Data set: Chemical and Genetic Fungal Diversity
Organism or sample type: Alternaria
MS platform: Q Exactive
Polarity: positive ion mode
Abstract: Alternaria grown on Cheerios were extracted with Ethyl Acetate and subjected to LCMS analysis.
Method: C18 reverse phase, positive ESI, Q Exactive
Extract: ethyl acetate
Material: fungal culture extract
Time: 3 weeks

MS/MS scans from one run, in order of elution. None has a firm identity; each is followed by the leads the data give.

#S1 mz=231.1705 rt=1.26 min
55.0546[7] "C4H7+"
57.0703[7] "C4H9+"
60.0447[5] "C2H6NO+"
67.0543[4] "C5H7+"
69.0700[5] "C5H9+"
72.0809[100] "C4H10N+"
81.0699[5] "C6H9+"
86.0965[14] "C5H12N+"
95.0855[4] "C7H11+"
97.0647[4] "C6H9O+"
102.0549[8] "C4H8NO2+"
110.0602[5] "C6H8NO+"
113.0598[13] "C6H9O2+"
114.0915[5] "C6H12NO+"
128.1069[6] "C7H14NO+"
130.0867[8] "C6H12NO2+"
132.1019[5] "C6H14NO2+ loss of C5H9NO"
137.0599[4]
139.0737[5]
140.0529[7]
141.0010[4]
151.0730[25]
155.0451[5]
155.0705[4]
161.0963[4]
168.0480[14]
169.0845[4]
175.0755[6]
186.0915[11]
196.0440[7]
203.0687[8]
203.0887[8]
214.0532[31]
214.0831[11]
226.0392[6]
231.1719[11] "precursor"
Result: [M+H]+ of C11H22N2O3; a weak lead is H-Ile-Val-OH, CCC(C)C(N)C(=O)NC(C(=O)O)C(C)C or something close to it. Class: Carboxylic acids and derivatives.

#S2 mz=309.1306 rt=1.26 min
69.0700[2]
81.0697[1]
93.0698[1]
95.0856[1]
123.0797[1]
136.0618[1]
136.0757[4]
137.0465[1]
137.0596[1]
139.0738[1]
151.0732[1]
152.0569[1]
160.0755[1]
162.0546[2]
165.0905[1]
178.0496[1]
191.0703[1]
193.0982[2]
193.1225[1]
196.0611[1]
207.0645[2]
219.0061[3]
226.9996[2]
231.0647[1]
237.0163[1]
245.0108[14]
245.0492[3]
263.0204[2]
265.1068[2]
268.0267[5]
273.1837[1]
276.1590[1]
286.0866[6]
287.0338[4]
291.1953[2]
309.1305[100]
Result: Ion formula probably C14H22NaO6+. A better scan would help confirm this.

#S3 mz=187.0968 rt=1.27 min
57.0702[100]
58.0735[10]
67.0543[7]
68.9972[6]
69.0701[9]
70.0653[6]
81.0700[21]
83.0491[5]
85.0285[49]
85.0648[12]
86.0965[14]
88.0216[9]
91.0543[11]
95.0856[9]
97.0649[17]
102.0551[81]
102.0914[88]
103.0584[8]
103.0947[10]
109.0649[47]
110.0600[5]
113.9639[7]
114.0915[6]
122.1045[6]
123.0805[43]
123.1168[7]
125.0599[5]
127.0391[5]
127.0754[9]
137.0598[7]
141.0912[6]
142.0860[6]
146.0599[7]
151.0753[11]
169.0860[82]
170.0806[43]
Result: Precursor loses H2O to 169.0860, 2 H2O to 151.0753, CH2O2 + H2O to 123.0805. By mass alone: 142.0860 C7H12NO2+, 141.0912 C8H13O2+, 127.0754 C7H11O2+, 123.0805 C8H11O+, 114.0915 C6H12NO+, 109.0649 C7H9O+, 97.0649 C6H9O+, 95.0856 C7H11+, 85.0648 C5H9O+, 85.0285 C4H5O2+, 81.0700 C6H9+, 70.0653 C4H8N+, 69.0701 C5H9+, 67.0543 C5H7+, 57.0702 C4H9+.

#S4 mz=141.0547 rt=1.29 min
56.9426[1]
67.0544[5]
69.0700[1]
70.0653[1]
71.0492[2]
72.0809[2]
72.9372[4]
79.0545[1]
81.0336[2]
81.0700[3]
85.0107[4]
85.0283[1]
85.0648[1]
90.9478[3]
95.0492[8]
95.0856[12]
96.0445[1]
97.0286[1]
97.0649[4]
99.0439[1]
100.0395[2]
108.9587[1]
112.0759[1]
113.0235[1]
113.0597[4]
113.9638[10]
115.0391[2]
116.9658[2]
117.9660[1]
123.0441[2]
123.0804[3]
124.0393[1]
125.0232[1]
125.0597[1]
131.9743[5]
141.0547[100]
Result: Ion formula probably C7H9O3+.

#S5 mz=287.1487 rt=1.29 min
69.0335[7] "C4H5O+"
79.0543[2]
81.0699[3]
93.0699[4] "C7H9+"
105.0700[2]
107.0856[2]
113.0597[100] "C6H9O2+"
114.0629[3]
133.1014[5]
139.0390[5] "C7H7O3+"
142.0863[7]
142.1227[13]
149.0600[2]
158.0598[3]
163.0732[6]
165.0546[34]
166.0584[2]
175.0866[2]
177.9561[2]
191.0707[3]
205.0863[4]
218.9588[4]
219.1017[2]
223.0064[3]
224.0004[12]
231.1017[5]
232.1097[6]
233.1176[3]
242.0118[3]
246.9905[3]
247.0166[5]
255.1379[2]
269.0841[3]
Result: Tentatively C=C(C)C(=O)OCCOCCOCCOC(=O)C(=C)C (C14H22O6, [M+H]+). A better scan would help confirm this.
Chance of each structure for C14H22O6 [M+H]+: C=C(C)C(=O)OCCOCCOCCOC(=O)C(=C)C 65%; not listed 35%

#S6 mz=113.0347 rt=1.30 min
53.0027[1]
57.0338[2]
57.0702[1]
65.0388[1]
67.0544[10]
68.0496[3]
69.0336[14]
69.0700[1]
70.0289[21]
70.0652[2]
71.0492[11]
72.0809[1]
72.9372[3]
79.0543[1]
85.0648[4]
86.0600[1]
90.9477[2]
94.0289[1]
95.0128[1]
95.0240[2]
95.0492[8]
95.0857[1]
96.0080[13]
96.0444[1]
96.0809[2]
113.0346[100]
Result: Ion C4H5N2O2+, likely [M+H]+ of C4H4N2O2; structure open.

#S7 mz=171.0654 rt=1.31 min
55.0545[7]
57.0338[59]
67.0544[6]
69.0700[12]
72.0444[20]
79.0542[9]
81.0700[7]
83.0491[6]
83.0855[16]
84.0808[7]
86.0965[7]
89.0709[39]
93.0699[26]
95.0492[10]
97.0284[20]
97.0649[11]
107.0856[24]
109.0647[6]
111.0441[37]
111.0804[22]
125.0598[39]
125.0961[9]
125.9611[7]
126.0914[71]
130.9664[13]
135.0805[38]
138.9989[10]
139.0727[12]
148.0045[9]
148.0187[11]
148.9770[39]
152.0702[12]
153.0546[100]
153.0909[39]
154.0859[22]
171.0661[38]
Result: Ion C8H11O4+, likely [M+H]+ of C8H10O4; structure open.

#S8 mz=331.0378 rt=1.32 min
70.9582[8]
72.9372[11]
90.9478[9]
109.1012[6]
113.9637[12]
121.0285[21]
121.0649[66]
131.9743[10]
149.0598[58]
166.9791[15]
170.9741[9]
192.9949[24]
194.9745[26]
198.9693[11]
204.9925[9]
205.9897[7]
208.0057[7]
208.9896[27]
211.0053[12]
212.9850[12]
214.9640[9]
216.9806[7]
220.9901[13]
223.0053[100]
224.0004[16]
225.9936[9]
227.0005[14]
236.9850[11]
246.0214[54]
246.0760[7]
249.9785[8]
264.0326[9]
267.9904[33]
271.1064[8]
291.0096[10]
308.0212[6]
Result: Likely metal adduct ion.

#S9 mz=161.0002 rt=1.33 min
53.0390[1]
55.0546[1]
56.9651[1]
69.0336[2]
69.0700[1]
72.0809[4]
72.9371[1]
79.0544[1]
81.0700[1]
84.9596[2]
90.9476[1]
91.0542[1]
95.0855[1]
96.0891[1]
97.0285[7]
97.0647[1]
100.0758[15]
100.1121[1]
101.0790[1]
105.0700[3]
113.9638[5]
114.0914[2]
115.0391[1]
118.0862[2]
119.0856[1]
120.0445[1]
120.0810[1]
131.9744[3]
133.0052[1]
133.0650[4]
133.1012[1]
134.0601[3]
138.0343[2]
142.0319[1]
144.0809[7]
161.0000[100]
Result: By mass alone: 97.0285 C5H5O2+, 69.0336 C4H5O+, 53.0390 C4H5+.

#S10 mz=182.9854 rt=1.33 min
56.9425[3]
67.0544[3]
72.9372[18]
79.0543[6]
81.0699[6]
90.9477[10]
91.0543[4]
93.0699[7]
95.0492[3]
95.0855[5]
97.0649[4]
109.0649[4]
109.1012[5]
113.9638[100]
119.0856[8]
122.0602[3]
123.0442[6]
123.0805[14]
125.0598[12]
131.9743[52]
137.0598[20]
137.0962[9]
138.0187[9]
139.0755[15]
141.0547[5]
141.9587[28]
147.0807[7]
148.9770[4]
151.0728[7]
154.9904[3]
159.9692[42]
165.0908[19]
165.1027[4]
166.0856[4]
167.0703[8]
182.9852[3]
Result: Reads as iron adduct ion (FeC5H7N2O2+). A better scan would help confirm this.

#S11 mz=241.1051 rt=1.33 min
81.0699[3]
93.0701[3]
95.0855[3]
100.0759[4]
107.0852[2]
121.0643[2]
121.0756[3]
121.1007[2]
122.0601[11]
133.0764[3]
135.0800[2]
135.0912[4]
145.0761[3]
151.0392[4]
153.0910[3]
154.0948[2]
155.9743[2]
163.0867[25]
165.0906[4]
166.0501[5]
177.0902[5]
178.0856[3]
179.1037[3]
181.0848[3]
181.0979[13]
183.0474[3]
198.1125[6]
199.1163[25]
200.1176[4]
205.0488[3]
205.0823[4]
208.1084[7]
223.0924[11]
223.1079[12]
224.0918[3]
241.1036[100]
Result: Ion formula probably C10H18NaO5+. A better scan would help confirm this.

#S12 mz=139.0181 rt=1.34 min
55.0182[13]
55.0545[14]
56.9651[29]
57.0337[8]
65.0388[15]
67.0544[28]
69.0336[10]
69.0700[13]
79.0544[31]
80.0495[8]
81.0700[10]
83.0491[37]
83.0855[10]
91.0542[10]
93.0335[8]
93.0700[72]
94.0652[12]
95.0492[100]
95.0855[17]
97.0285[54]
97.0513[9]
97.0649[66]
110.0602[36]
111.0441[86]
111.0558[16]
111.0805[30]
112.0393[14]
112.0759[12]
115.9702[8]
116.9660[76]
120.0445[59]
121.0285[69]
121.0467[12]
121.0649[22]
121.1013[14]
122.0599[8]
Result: By mass alone: 65.0388 C5H5+.

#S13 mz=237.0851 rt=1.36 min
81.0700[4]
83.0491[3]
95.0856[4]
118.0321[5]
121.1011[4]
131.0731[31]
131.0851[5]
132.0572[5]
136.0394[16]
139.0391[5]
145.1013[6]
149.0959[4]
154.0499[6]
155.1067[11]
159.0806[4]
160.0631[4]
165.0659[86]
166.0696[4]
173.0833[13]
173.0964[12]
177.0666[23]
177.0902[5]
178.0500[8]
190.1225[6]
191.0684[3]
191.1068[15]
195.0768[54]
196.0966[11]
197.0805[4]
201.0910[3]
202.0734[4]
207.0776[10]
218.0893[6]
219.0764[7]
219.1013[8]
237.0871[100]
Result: By mass alone: 154.0499 C7H8NO3+, 139.0391 C7H7O3+, 81.0700 C6H9+.

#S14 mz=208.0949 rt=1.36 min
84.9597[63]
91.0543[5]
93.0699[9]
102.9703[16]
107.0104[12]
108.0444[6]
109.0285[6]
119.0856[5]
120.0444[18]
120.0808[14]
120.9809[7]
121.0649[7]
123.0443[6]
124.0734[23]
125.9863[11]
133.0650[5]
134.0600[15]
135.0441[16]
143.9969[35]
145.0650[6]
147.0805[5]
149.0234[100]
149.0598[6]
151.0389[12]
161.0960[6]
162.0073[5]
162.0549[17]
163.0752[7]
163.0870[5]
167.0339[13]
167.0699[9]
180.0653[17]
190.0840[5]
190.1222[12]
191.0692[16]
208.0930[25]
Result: Ion formula probably C9H15NNaO3+. This ion alone may not settle the call. Much of the strong signal is not assigned to this ion.

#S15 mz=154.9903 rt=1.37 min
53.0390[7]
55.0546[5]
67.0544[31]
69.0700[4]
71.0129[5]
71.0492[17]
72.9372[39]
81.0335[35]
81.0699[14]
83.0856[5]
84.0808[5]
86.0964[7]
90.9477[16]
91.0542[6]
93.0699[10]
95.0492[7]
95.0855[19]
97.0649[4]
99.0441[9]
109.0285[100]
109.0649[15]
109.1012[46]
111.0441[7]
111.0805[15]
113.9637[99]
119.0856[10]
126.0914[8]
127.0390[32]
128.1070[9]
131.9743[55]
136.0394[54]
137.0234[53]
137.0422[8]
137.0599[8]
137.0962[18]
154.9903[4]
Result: Reads as iron adduct ion (FeC4H7N2O+).

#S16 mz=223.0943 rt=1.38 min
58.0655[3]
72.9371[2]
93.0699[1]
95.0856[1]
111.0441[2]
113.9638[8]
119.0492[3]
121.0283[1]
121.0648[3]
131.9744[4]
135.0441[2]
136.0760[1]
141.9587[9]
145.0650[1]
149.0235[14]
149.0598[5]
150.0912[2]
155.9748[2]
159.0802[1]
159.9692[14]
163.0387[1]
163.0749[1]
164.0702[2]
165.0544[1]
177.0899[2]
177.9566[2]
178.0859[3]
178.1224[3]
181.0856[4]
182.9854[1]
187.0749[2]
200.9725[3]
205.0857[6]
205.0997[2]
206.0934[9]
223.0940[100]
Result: Ion formula C10H16NaO4+; adduct and structure open. This ion alone may not settle the call.
